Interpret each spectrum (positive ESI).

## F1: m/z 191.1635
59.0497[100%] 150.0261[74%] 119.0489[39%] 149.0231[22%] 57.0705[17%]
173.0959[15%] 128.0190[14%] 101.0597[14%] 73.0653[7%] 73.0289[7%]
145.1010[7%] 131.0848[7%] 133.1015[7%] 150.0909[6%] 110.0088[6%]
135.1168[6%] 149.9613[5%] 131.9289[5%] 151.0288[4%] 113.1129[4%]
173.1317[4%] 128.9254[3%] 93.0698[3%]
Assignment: Best ion formula, uncertain: C10H23O3+. Much of the strong signal is not assigned to this ion. Retention 495 s.

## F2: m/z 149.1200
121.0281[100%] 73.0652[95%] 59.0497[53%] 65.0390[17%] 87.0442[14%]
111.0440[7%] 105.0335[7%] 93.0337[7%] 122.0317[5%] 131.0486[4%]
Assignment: No confident match or formula. Retention 495 s.

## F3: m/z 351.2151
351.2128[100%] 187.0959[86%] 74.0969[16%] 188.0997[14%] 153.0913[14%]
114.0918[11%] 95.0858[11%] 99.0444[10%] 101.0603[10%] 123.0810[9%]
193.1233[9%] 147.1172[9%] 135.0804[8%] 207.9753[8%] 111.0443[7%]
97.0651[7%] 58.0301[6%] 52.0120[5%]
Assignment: Small ions: 147.1172 C11H15+, 135.0804 C9H11O+, 123.0810 C8H11O+, 114.0918 C6H12NO+, 111.0443 C6H7O2+, 101.0603 C5H9O2+, 99.0444 C5H7O2+, 97.0651 C6H9O+, 95.0858 C7H11+, 74.0969 C4H12N+. Retention 486 s.

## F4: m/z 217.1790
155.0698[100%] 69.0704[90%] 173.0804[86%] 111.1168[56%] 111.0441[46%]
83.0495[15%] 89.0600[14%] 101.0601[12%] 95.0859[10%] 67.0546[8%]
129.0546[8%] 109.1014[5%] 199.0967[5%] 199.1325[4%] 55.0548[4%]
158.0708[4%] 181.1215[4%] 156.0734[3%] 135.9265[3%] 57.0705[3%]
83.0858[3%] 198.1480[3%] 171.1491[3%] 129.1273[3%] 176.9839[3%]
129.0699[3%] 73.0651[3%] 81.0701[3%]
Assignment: Ion C12H25O3+, likely [M+H]+ of C12H24O3; structure open. Retention 486 s.

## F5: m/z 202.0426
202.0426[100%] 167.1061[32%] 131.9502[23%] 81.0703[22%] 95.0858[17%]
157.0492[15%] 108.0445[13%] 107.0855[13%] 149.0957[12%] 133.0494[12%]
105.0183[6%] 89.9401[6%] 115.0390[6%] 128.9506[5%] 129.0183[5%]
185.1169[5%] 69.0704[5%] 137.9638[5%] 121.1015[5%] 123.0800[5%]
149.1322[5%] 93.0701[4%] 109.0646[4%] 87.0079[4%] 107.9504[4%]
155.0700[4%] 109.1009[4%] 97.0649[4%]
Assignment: Small ions: 105.0183 C3H5O4+. Retention 490 s.

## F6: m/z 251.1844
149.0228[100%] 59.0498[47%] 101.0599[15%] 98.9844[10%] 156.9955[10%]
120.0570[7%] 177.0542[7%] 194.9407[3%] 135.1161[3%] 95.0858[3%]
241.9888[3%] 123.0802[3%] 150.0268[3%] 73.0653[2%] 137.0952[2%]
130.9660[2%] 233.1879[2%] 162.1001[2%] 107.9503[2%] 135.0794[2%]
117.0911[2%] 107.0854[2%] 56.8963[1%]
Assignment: Best ion formula, uncertain: C12H27O5+. This spectrum alone may not be enough to confirm it. Much of the strong signal is not assigned to this ion. Retention 492 s.

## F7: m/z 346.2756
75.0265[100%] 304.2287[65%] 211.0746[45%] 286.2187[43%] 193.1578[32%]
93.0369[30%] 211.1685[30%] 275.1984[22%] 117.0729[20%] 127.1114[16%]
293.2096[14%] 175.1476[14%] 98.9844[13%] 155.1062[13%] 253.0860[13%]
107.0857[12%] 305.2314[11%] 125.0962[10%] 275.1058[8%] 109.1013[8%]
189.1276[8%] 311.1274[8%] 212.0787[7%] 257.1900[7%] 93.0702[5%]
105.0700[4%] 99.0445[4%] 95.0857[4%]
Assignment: Mass differences fit C3H6 to 304.2287. Small ions: 125.0962 C8H13O+, 109.1013 C8H13+, 107.0857 C8H11+. Retention 486 s.

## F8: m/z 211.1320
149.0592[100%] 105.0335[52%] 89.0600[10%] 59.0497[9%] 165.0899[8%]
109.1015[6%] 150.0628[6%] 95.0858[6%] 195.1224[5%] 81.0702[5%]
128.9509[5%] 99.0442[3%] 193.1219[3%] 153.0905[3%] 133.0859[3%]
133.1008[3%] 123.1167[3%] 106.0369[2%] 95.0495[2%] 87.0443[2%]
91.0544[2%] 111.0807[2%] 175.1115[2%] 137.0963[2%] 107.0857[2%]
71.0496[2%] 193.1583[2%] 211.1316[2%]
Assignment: Ion C12H19O3+, likely [M+H]+ of C12H18O3; structure open. Estimated probability 0.87. Retention 486 s.
Assigned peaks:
  m/z 59.0497 C3H7O+
  m/z 81.0702 C6H9+
  m/z 95.0858 C7H11+
  m/z 105.0335 C7H5O+
  m/z 109.1015 C8H13+
  m/z 149.0592 C9H9O2+ loss of C3H10O
  m/z 165.0899 C10H13O2+ loss of C2H6O
  m/z 211.1316 C12H19O3+ precursor

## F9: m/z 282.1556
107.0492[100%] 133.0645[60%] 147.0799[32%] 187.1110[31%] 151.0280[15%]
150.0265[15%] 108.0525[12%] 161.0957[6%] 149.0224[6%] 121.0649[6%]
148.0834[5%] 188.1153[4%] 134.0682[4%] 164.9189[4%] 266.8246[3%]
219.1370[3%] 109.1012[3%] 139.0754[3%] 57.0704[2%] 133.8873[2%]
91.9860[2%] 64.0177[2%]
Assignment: Not annotated. Retention 490 s.

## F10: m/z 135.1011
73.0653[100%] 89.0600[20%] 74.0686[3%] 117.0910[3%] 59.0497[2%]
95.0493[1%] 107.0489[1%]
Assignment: [M+H]+ of C6H14O3, probably 2-(2-Ethoxyethoxy)ethanol, CCOCCOCCO. Likely class: Organooxygen compounds. Estimated probability 0.80. Retention 494 s.
Assigned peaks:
  m/z 73.0653 C4H9O+ loss of C2H6O2
  m/z 89.0600 C4H9O2+ loss of C2H6O
Chance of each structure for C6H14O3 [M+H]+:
  2-(2-Ethoxyethoxy)ethanol, CCOCCOCCO 80%
  something else 20%

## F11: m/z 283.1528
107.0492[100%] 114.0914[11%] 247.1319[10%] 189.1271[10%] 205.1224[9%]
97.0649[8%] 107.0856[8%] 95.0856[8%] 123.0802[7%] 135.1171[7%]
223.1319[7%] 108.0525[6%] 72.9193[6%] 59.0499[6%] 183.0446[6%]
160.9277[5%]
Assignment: Ion C15H23O5+, likely [M+H]+ of C15H22O5; structure open. Estimated probability 0.80. Retention 487 s.
Assigned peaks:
  m/z 59.0499 C3H7O+
  m/z 95.0856 C7H11+
  m/z 97.0649 C6H9O+
  m/z 107.0492 C7H7O+
  m/z 107.0856 C8H11+
  m/z 123.0802 C8H11O+
  m/z 135.1171 C10H15+
  m/z 189.1271 C13H17O+ loss of C2H6O4
  m/z 205.1224 C13H17O2+ loss of C2H6O3
  m/z 223.1319 C13H19O3+ loss of C2H4O2
  m/z 247.1319 C15H19O3+ loss of 2 H2O
Chance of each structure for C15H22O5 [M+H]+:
  artemisinin, CC1CCC2C(C)C(=O)OC3OC4(C)CCC1C32OO4 20%
  CC1C2(O)CC34CC(=O)OC3(CC(O)C4C)C1(C)CO2 4%
  something else 76%

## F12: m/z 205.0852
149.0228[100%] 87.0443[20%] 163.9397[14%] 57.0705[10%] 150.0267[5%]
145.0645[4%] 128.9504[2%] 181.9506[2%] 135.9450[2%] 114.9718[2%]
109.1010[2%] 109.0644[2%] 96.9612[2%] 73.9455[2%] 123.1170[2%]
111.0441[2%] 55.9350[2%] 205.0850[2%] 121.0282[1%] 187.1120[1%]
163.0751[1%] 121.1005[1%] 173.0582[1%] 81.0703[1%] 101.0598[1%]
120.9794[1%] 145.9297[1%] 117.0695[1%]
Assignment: [M+H-H2O]+ of C12H14O4; best candidate, uncertain: Monobutyl phthalate, CCCCOC(=O)c1ccccc1C(=O)O. Estimated probability 0.65. Retention 493 s.
Assigned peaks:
  m/z 57.0705 C4H9+
  m/z 87.0443 C4H7O2+
  m/z 149.0228 C8H5O3+ loss of C4H8
  m/z 205.0850 C12H13O3+ precursor
Chance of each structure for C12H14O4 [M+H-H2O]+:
  Monobutyl phthalate, CCCCOC(=O)c1ccccc1C(=O)O 65%
  something else 35%

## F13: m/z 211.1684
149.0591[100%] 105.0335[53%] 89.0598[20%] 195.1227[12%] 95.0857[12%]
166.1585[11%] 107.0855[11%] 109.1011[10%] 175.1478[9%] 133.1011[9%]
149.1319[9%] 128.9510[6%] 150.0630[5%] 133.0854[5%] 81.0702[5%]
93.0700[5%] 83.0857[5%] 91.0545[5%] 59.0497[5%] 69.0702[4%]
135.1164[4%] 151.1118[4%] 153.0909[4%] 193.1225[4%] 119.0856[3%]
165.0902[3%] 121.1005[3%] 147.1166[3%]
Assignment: Ion C13H23O2+, likely [M+H]+ of C13H22O2; structure open. Much of the strong signal is not assigned to this ion. Retention 491 s.

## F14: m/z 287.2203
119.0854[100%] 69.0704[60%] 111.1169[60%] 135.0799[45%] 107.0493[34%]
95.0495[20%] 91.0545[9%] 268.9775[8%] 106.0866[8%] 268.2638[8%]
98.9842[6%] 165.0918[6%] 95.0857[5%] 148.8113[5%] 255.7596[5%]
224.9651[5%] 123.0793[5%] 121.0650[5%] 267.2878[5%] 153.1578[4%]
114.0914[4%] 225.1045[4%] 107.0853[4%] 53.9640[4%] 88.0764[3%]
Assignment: [M+H]+ of C16H30O4, probably 2,2,4-Trimethyl-1,3-pentadienol diisobutyrate, CC(C)C(=O)OCC(C)(C)C(OC(=O)C(C)C)C(C)C. Estimated probability 0.79. Retention 485 s.
Assigned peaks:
  m/z 69.0704 C5H9+
  m/z 91.0545 C7H7+
  m/z 95.0495 C6H7O+
  m/z 95.0857 C7H11+
  m/z 107.0493 C7H7O+
  m/z 111.1169 C8H15+
  m/z 119.0854 C9H11+
  m/z 121.0650 C8H9O+
  m/z 123.0793 C8H11O+
  m/z 135.0799 C9H11O+
Chance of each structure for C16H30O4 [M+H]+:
  2,2,4-Trimethyl-1,3-pentadienol diisobutyrate, CC(C)C(=O)OCC(C)(C)C(OC(=O)C(C)C)C(C)C 79%
  something else 21%

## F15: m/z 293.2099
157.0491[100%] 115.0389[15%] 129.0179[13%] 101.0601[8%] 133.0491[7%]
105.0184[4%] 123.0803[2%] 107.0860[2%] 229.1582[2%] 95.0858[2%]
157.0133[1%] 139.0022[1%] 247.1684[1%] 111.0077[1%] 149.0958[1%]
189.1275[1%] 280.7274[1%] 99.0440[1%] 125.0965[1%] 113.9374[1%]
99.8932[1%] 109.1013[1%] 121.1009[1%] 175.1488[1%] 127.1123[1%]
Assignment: Composition C18H29O3+; not identified further. This ion alone may not settle the call. Much of the strong signal is not assigned to this ion. Retention 486 s.

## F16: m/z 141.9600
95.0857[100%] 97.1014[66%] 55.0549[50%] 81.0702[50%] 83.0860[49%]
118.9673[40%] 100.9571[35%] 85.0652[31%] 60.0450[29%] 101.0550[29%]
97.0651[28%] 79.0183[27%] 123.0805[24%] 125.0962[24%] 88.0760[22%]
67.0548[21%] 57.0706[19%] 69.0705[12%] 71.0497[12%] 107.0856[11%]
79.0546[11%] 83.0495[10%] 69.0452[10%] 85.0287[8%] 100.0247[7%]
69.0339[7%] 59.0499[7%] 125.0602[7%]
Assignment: Unknown. Retention 494 s.

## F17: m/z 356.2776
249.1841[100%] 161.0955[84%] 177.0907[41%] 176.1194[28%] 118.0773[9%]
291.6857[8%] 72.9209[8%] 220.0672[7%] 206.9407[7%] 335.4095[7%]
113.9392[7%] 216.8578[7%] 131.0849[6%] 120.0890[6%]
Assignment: Small ions: 131.0849 C10H11+. Formula candidates: C20H38NO4+, score 0.40. Retention 491 s.

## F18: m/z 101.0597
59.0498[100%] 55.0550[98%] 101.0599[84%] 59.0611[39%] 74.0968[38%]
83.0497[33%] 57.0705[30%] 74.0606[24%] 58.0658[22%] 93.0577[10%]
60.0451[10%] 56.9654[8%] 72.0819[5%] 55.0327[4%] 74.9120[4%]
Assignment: [M+H]+ of C5H8O2; probably 5-valerolactone, O=C1CCCCO1 or a near isomer. Estimated probability 0.72. Retention 493 s.
Assigned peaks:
  m/z 55.0550 C4H7+ loss of CH2O2
  m/z 57.0705 C4H9+ loss of CO2
  m/z 59.0498 C3H7O+ loss of C2H2O
  m/z 83.0497 C5H7O+ loss of H2O
  m/z 101.0599 C5H9O2+ precursor
Chance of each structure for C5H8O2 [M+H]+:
  5-valerolactone, O=C1CCCCO1 49%
  pent-3-enoic acid, CC=CCC(=O)O 5%
  Gamma-Valerolactone, CC1CCC(=O)O1 5%
  3,3-Dimethylacrylic acid, CC(C)=CC(=O)O 5%
  something else 36%

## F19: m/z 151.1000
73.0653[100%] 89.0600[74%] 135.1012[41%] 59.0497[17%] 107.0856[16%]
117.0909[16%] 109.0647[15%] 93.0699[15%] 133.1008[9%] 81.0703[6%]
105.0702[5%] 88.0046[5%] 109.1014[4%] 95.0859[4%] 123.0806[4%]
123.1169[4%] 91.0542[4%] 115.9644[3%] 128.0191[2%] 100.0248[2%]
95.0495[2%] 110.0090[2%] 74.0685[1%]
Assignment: Small ions: 107.0856 C8H11+, 105.0702 C8H9+, 93.0699 C7H9+, 81.0703 C6H9+. Retention 490 s.

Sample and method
The study covers: Bacteria, Fungi
Mass spectrometer: Q Exactive Plus
Study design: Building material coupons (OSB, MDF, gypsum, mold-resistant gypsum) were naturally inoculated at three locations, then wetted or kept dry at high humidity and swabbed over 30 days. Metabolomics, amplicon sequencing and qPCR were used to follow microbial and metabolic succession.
Material: building material coupon swab
Setting: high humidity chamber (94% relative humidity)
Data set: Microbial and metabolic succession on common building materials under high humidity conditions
